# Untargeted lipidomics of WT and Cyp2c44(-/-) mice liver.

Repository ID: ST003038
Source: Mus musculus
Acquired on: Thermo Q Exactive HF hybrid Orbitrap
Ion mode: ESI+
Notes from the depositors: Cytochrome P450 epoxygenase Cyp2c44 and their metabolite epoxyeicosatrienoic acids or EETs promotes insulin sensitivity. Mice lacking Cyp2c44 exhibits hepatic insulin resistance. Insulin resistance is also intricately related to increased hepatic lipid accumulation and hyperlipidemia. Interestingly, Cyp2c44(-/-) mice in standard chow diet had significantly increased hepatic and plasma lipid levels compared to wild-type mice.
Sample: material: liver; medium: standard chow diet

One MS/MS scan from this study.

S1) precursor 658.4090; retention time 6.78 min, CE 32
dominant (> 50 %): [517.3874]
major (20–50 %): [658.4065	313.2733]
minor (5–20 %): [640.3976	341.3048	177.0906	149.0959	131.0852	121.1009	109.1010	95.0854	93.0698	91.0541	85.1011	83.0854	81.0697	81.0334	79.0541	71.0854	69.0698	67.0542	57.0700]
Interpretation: Precursor loses H2O to 640.3976, C2H8NO4P to 517.3874. Formula candidates: C34H61NO9P+ 0.68; C41H56NO6+ 0.26. Top candidate: [M+H]+ of C34H60NO9P. Under C34H61NO9P+: assigned ions: 640.3976 C34H59NO8P+, 517.3874 C32H53O5+, 341.3048 C21H41O3+, 313.2733 C19H37O3+, 177.0906 C11H13O2+, 149.0959 C10H13O+, 131.0852 C10H11+, 109.1010 C8H13+, 95.0854 C7H11+, 93.0698 C7H9+, 91.0541 C7H7+, 85.1011 C6H13+, 83.0854 C6H11+, 81.0697 C6H9+, 81.0334 C5H5O+, 79.0541 C6H7+, 71.0854 C5H11+, 69.0698 C5H9+, 67.0542 C5H7+, 57.0700 C4H9+.
